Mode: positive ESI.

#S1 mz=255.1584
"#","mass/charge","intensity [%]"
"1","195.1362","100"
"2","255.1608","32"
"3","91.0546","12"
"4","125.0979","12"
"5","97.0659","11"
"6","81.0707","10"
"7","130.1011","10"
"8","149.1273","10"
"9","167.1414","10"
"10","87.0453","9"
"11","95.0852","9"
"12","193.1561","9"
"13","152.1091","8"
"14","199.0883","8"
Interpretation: The ion is C14H23O4+. A better scan would help confirm this. RT = 195 s

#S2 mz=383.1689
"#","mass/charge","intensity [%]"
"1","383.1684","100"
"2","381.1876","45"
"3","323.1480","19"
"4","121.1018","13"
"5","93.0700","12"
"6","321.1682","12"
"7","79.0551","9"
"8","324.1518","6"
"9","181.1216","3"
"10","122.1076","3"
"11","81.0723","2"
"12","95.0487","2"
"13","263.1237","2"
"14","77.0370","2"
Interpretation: C17H28NaO8+; most likely C17H28O8 as [M+Na]+. No structure assigned. RT = 193 s

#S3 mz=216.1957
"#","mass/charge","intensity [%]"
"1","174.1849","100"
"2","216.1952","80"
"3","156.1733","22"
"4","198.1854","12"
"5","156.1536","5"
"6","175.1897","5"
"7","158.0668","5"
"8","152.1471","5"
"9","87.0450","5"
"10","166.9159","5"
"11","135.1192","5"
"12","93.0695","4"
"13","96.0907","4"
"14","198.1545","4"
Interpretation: C12H26NO2+; most likely C12H25NO2 as [M+H]+. No structure assigned. A better scan would help confirm this. (p = 0.80). RT = 196 s.
Peak assignments: 93.0695: C7H9+ | 174.1849: C10H24NO+ | 198.1854: C12H24NO+ | 216.1952: C12H26NO2+ (precursor)

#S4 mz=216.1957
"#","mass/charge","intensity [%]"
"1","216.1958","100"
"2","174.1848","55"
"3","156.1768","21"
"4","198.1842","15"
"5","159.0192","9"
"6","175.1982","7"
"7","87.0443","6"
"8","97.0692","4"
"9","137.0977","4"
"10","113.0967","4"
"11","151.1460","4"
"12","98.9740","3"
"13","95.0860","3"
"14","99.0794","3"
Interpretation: C12H26NO2+; most likely C12H25NO2 as [M+H]+. No structure assigned. Likely class: Carboxylic acids and derivatives. A better scan would help confirm this. (p = 0.93). RT = 198 s.
Peak assignments: 87.0443: C4H7O2+ | 95.0860: C7H11+ | 99.0794: C6H11O+ | 113.0967: C7H13O+ | 174.1848: C10H24NO+ | 198.1842: C12H24NO+ | 216.1958: C12H26NO2+ (precursor)
Ranked candidates for C12H25NO2 [M+H]+: CCCCCCCCN(CCO)C(C)=O (in silico), p=18% | other, p=82%

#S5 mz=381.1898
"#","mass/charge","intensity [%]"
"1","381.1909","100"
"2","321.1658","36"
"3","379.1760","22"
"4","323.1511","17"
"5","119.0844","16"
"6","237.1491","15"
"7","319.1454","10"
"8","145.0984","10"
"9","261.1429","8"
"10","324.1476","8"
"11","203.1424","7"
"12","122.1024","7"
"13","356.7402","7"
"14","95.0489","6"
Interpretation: By mass alone: 119.0844 C9H11+. RT = 200 s

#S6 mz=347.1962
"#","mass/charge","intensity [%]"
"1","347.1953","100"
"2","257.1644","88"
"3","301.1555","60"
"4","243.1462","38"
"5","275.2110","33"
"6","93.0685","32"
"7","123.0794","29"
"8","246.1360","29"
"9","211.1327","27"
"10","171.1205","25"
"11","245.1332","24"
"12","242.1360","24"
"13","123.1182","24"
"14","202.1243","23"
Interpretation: Ion formula probably C19H27N2O4+. RT = 180 s

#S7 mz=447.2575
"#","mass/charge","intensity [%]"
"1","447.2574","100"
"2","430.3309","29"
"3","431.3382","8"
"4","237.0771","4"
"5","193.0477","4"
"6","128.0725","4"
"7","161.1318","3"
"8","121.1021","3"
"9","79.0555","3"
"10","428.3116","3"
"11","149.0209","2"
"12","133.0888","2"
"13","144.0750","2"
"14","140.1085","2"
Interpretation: By mass alone: 161.1318 C12H17+. RT = 183 s

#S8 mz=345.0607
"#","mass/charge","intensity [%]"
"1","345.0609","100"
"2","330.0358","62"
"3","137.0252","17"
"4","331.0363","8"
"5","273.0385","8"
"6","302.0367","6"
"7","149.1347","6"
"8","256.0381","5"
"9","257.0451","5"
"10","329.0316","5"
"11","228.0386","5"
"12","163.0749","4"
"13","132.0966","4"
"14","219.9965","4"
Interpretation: The ion is C17H13O8+. A better scan would help confirm this. (p = 0.97). RT = 199 s.
Peak assignments: 257.0451: C14H9O5+ | 273.0385: C14H9O6+ | 330.0358: C16H10O8+• | 345.0609: C17H13O8+ (precursor)
Ranked candidates for C17H12O8 [M+H]+: COc1cc2c(=O)oc3c(OC)c(O)cc4c(=O)oc(c1OC)c2c34, p=22% | 5,3',4'-Trihydroxy-3-methoxy-6,7-methylenedioxyflavone, COc1c(-c2ccc(O)c(O)c2)oc2cc3c(c(O)c2c1=O)OCO3, p=5% | other, p=73%

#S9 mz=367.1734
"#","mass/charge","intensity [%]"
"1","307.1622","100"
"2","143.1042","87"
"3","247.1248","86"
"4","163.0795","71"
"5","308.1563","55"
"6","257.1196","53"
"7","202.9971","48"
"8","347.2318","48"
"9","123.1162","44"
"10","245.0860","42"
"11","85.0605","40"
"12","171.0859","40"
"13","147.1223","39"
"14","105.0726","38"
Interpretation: By mass alone: 123.1162 C9H15+. RT = 189 s

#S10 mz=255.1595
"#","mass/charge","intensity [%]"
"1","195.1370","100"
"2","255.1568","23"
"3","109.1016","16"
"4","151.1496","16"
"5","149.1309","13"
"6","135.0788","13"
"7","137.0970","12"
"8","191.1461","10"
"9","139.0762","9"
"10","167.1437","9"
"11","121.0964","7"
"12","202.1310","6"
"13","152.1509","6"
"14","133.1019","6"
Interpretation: Ion formula probably C14H23O4+. A better scan would help confirm this. (p = 0.85). RT = 193 s.
Peak assignments: 109.1016: C8H13+ | 133.1019: C10H13+ | 167.1437: C11H19O+ | 195.1370: C12H19O2+ | 255.1568: C14H23O4+ (precursor)

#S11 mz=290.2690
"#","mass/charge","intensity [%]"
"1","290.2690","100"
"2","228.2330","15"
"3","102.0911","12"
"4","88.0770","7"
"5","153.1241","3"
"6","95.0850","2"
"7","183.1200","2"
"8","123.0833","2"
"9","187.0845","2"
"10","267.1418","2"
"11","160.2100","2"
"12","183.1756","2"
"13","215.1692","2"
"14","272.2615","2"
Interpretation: Ion formula probably C16H36NO3+. RT = 200 s

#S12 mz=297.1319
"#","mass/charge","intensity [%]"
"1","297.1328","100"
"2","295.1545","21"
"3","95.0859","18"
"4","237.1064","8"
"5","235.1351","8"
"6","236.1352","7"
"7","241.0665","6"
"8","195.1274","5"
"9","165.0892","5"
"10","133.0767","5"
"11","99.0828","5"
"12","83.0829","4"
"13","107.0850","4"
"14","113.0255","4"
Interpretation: Precursor loses C5H8O4 to 165.0892. By mass alone: 107.0850 C8H11+, 95.0859 C7H11+. RT = 183 s

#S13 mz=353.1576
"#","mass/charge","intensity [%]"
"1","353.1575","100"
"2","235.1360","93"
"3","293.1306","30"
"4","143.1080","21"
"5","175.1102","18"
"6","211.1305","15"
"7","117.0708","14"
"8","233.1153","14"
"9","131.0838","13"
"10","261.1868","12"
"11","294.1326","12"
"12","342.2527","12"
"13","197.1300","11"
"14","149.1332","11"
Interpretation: Ion formula probably C16H26NaO7+. A better scan would help confirm this. RT = 182 s

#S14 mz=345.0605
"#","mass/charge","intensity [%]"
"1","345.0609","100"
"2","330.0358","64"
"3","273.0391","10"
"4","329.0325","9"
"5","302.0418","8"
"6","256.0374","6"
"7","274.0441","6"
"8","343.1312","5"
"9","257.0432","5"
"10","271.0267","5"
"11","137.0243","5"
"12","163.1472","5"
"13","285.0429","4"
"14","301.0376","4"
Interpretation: C17H13O8+; most likely C17H12O8 as [M+H]+. No structure assigned. (p = 0.80). RT = 200 s.
Peak assignments: 257.0432: C14H9O5+ | 273.0391: C14H9O6+ | 302.0418: C15H10O7+• | 330.0358: C16H10O8+• | 345.0609: C17H13O8+ (precursor)
Ranked candidates for C17H12O8 [M+H]+: 5,3',4'-Trihydroxy-3-methoxy-6,7-methylenedioxyflavone, COc1c(-c2ccc(O)c(O)c2)oc2cc3c(c(O)c2c1=O)OCO3, p=4% | COc1cc2c(=O)oc3c(OC)c(O)cc4c(=O)oc(c1OC)c2c34, p=4% | COc1c(-c2ccc(O)c(O)c2)oc2c3oc(c3O)c(OC)c2c1=O, p=4% | other, p=88%

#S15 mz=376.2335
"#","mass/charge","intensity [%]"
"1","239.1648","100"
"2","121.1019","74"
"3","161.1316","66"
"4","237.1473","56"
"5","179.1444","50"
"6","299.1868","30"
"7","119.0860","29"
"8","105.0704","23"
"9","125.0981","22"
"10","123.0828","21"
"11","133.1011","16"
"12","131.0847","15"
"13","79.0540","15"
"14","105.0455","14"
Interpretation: C18H34NO7+; most likely C18H30O7 as [M+NH4]+. No structure assigned. A better scan would help confirm this. (p = 0.93). RT = 196 s.
Peak assignments: 79.0540: C6H7+ | 105.0704: C8H9+ | 119.0860: C9H11+ | 121.1019: C9H13+ | 131.0847: C10H11+ | 133.1011: C10H13+ | 161.1316: C12H17+ | 239.1648: C14H23O3+

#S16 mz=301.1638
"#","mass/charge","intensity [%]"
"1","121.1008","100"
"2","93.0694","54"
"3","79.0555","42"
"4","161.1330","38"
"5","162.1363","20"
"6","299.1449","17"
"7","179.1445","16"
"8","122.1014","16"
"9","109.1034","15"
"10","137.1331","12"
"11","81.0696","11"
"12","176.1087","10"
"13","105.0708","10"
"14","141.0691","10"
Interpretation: C15H25O6+; most likely C15H24O6 as [M+H]+. No structure assigned. A better scan would help confirm this. (p = 0.73). RT = 195 s.
Peak assignments: 81.0696: C6H9+ | 93.0694: C7H9+ | 121.1008: C9H13+ | 137.1331: C10H17+ | 141.0691: C11H9+ | 161.1330: C12H17+

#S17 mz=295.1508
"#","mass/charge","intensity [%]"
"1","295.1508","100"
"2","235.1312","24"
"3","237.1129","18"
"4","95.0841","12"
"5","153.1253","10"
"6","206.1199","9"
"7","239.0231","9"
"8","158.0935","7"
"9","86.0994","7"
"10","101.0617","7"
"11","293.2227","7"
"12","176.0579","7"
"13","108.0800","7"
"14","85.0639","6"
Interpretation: Ion formula probably C14H24NaO5+. A better scan would help confirm this. RT = 187 s

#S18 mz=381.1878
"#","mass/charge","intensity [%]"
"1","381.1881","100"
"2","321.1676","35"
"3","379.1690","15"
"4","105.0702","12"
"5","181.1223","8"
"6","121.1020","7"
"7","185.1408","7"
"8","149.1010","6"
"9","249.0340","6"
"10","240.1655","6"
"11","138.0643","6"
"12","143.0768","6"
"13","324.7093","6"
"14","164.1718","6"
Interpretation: Ion formula probably C18H30NaO7+. RT = 201 s

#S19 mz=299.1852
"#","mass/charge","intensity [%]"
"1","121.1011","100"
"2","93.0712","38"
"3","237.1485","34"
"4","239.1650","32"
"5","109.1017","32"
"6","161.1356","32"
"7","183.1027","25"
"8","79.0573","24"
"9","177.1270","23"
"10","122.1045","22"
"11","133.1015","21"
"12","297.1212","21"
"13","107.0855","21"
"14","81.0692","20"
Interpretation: Precursor loses C2H4O2 to 239.1650. By mass alone: 133.1015 C10H13+, 121.1011 C9H13+, 109.1017 C8H13+, 107.0855 C8H11+, 81.0692 C6H9+. RT = 196 s

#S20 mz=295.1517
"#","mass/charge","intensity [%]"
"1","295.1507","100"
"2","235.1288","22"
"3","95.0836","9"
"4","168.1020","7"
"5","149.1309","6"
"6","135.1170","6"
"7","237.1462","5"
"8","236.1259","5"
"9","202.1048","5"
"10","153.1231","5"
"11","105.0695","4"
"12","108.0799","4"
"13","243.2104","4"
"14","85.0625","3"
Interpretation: C14H24NaO5+; most likely C14H24O5 as [M+Na]+. No structure assigned. RT = 186 s

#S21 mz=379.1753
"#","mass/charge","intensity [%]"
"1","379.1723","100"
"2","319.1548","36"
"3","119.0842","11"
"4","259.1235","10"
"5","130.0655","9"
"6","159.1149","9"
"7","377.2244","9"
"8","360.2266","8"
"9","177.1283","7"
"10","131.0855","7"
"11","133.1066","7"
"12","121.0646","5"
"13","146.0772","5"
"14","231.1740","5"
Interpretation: Ion formula probably C20H27O7+. RT = 190 s

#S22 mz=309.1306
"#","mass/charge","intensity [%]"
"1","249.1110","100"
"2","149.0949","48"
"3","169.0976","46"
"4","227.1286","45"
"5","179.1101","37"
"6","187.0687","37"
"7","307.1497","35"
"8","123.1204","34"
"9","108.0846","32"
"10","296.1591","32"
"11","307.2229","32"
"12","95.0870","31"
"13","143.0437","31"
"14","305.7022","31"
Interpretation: Unassigned. RT = 198 s

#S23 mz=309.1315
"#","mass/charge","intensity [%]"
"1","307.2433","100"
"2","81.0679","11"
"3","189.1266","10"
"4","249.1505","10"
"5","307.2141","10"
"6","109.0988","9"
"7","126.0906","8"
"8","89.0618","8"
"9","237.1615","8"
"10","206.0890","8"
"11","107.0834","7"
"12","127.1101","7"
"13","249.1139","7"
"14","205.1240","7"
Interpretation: Ion formula probably C14H22NaO6+. A better scan would help confirm this. Some main peaks are unassigned, so the spectrum may be mixed. RT = 200 s

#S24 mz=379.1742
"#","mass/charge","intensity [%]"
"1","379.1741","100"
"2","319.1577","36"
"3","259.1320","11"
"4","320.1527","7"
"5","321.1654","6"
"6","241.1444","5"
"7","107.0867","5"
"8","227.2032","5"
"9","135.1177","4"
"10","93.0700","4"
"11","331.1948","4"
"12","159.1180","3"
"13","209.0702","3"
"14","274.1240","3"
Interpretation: The ion is C18H28NaO7+. A better scan would help confirm this. RT = 191 s

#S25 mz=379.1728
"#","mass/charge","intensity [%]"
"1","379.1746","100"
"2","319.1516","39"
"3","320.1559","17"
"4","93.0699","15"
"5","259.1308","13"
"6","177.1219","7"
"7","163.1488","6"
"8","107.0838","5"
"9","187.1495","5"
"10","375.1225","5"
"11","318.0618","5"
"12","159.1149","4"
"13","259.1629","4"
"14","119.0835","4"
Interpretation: Ion formula probably C18H28NaO7+. (p = 0.89). RT = 191 s.
Peak assignments: 93.0699: C7H9+ | 163.1488: C12H19+ | 319.1516: C16H24NaO5+ | 379.1746: C18H28NaO7+ (precursor)

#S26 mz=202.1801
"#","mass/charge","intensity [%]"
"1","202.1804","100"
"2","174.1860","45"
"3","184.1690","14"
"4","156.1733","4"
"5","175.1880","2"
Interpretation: The ion is C11H24NO2+. A better scan would help confirm this. RT = 192 s

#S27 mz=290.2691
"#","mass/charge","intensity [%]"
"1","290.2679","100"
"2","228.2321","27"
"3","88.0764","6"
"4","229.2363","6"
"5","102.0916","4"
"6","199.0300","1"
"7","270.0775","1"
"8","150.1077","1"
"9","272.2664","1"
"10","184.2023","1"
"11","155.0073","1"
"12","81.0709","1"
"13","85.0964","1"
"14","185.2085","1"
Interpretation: Ion formula probably C16H36NO3+. A better scan would help confirm this. (p = 0.84). RT = 201 s.
Peak assignments: 88.0764: C4H10NO+ | 102.0916: C5H12NO+ | 228.2321: C14H30NO+ | 290.2679: C16H36NO3+ (precursor)

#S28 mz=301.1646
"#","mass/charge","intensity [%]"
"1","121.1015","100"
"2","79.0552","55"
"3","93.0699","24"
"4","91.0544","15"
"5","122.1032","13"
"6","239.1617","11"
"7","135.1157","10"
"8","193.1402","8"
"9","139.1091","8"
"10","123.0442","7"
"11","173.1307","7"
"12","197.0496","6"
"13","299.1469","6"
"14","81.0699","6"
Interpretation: C15H25O6+; most likely C15H24O6 as [M+H]+. No structure assigned. (p = 0.78). RT = 194 s.
Peak assignments: 81.0699: C6H9+ | 91.0544: C7H7+ | 93.0699: C7H9+ | 121.1015: C9H13+ | 123.0442: C7H7O2+ | 135.1157: C10H15+

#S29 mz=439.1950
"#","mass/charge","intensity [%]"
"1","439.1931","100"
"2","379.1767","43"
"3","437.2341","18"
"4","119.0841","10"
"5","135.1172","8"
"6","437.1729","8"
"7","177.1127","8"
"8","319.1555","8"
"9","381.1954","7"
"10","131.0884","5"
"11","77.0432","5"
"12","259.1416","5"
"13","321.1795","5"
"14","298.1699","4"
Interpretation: The ion is C20H32NaO9+. A better scan would help confirm this. RT = 191 s

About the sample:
Source: Homo sapiens
MS platform: maXis
Preparation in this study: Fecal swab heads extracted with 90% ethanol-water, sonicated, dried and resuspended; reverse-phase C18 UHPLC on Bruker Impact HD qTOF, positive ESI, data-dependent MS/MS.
Extract: 90% ethanol-water
Material: feces (swab extract)
Dataset: AMG Veg 500 09222016
